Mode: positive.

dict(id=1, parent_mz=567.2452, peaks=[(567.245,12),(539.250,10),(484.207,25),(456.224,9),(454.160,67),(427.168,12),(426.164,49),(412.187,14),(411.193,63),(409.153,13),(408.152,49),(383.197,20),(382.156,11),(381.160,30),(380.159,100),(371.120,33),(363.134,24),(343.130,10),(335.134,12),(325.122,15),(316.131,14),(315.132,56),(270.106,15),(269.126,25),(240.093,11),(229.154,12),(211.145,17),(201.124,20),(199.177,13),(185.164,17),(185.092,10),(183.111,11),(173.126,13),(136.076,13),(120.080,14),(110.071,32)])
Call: Likely formula C29H34N4O8 ([M+H]+, ion C29H35N4O8+). Confidence 0.89. Retention time: 3.2 min.
Peak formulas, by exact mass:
  567.245: C29H35N4O8+ precursor
  539.250: C28H35N4O7+ (loss of CO)
  484.207: C25H30N3O7+ (loss of C4H5NO)
  454.160: C23H24N3O7+
  412.187: C22H26N3O5+
  411.193: C23H27N2O5+
  408.152: C19H24N2O8+•
  383.197: C22H27N2O4+
  382.156: C26H22O3+•
  380.159: C18H24N2O7+•
  371.120: C14H19N4O8+
  363.134: C21H19N2O4+
  343.130: C18H19N2O5+
  335.134: C15H19N4O5+
  325.122: C23H17O2+
  315.132: C14H21NO7+•
  269.126: C13H19NO5+•
  240.093: C19H12+•
  229.154: C11H21N2O3+
  211.145: C11H19N2O2+
  201.124: C9H17N2O3+
  185.164: C10H21N2O+
  185.092: C8H13N2O3+
  136.076: C8H10NO+
  120.080: C8H10N+
  110.071: C5H8N3+

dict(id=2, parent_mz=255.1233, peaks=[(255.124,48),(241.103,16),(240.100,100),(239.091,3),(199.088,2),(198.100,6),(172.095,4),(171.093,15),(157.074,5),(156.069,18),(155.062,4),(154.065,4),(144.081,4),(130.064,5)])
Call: Tentative formulas, best first: C13H19O5+ (27% of fragment height). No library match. Retention time: 3.2 min.

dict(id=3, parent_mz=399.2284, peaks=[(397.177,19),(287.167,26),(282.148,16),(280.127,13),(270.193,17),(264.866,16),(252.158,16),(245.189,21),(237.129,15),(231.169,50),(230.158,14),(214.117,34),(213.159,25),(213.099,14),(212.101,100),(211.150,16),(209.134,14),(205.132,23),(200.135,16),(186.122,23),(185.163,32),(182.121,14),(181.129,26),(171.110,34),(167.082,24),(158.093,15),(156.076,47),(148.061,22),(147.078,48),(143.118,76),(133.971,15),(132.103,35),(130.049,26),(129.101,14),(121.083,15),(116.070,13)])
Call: Best ion formula, uncertain: C23H31N2O4+. Retention time: 3.2 min.

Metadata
Source given for the study: Coral
Acquired on: Q Exactive
Title: Coral Organelles
